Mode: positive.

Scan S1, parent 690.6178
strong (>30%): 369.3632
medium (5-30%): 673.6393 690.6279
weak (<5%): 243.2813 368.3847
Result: Ion formula probably C47H80NO2+. This scan alone may not settle the call. RT = 28.4 min

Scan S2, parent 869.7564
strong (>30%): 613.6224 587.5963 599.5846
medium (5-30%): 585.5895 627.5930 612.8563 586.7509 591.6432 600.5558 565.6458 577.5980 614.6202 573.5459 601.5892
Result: Ion formula C54H102NaO6+; adduct and structure open. This scan alone may not settle the call. RT = 28.5 min

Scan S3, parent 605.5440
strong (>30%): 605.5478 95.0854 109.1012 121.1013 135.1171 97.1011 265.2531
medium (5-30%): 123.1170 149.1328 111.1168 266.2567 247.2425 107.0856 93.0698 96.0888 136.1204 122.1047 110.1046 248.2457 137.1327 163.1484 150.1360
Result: Fragments with one fitting formula: 163.1484 C12H19+, 149.1328 C11H17+, 137.1327 C10H17+, 135.1171 C10H15+, 123.1170 C9H15+, 121.1013 C9H13+, 111.1168 C8H15+, 109.1012 C8H13+, 107.0856 C8H11+, 97.1011 C7H13+, 95.0854 C7H11+, 93.0698 C7H9+. RT = 28.3 min

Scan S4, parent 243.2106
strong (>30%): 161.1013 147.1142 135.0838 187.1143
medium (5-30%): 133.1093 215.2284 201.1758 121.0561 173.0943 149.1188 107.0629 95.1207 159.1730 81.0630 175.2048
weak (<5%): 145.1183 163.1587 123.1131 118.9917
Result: Ion formula C18H27+; adduct and structure open. This scan alone may not settle the call. Much of the strong signal is not assigned to this ion. RT = 28.6 min

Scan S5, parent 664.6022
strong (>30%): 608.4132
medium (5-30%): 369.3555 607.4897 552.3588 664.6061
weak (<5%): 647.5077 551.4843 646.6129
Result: Ion formula probably C45H78NO2+. This scan alone may not settle the call. Much of the strong signal is not assigned to this ion. RT = 28.2 min

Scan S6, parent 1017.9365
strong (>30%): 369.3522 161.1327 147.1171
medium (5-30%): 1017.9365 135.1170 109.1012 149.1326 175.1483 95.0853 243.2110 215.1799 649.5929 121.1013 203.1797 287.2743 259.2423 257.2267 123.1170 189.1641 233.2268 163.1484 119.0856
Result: Fragments with one fitting formula: 163.1484 C12H19+, 161.1327 C12H17+, 149.1326 C11H17+, 147.1171 C11H15+, 135.1170 C10H15+, 123.1170 C9H15+, 121.1013 C9H13+, 119.0856 C9H11+, 109.1012 C8H13+, 95.0853 C7H11+. RT = 28.6 min

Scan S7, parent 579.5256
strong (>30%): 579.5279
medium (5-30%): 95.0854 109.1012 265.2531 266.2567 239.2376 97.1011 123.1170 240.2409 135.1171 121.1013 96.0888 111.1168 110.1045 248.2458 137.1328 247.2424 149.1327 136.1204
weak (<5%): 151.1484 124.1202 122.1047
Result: Fragments with one fitting formula: 151.1484 C11H19+, 149.1327 C11H17+, 137.1328 C10H17+, 135.1171 C10H15+, 123.1170 C9H15+, 121.1013 C9H13+, 111.1168 C8H15+, 109.1012 C8H13+, 97.1011 C7H13+, 95.0854 C7H11+. RT = 28.3 min

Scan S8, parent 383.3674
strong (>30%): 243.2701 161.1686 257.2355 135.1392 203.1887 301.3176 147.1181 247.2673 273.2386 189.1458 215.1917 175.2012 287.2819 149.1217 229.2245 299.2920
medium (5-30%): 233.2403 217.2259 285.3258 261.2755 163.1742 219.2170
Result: Ion formula C28H47+; adduct and structure open. This scan alone may not settle the call. Much of the strong signal is not assigned to this ion. RT = 28.5 min

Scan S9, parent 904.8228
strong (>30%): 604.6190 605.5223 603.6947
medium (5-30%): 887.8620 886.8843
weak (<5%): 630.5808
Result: Ion formula C57H108NO6+; adduct and structure open. The selected precursor is its M+2 isotope peak. RT = 28.2 min

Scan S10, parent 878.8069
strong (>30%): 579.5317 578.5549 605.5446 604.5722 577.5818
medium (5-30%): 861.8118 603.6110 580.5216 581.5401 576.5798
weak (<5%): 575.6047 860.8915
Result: Ion formula probably C55H106NO6+. The selected precursor is its M+2 isotope peak. RT = 28.4 min

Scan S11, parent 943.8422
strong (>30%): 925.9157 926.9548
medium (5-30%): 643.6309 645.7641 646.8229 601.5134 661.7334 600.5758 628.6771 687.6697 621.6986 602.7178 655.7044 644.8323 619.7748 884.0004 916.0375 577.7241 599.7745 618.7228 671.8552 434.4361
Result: Ion formula probably C59H111N2O6+. This ion alone may not settle the call. RT = 28.4 min

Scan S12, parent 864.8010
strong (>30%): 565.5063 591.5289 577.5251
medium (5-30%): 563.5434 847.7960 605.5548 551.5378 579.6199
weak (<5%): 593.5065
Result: Ion formula C54H106NO6+; adduct and structure open. RT = 28.6 min

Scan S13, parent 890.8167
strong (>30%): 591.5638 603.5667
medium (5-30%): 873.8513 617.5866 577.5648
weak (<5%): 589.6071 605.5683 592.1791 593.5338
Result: Ion formula probably C56H108NO6+. This scan alone may not settle the call. RT = 28.6 min

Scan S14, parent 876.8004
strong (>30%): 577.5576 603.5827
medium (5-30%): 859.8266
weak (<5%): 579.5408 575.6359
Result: C55H106NO6+; most likely C55H102O6 as [M+NH4]+. No structure assigned. Class: Glycerolipids. This scan alone may not settle the call. (p = 0.93). RT = 28.3 min.
Peak assignments: 577.5576 C38H73O3+

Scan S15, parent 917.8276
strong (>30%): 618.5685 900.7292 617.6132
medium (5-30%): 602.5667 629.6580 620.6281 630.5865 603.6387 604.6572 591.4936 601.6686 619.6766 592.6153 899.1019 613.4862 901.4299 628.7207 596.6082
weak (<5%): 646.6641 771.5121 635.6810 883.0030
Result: Ion formula probably C57H109N2O6+. This ion alone may not settle the call. (p = 0.62). RT = 28.4 min.
Peak assignments: 602.5667 C40H74O3+•; 618.5685 C36H76NO6+; 619.6766 C43H87O+; 620.6281 C45H80+•; 629.6580 C44H85O+; 635.6810 C42H87N2O+

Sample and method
Organism: Homo sapiens
Acquired on: LTQ Velos ETD
Study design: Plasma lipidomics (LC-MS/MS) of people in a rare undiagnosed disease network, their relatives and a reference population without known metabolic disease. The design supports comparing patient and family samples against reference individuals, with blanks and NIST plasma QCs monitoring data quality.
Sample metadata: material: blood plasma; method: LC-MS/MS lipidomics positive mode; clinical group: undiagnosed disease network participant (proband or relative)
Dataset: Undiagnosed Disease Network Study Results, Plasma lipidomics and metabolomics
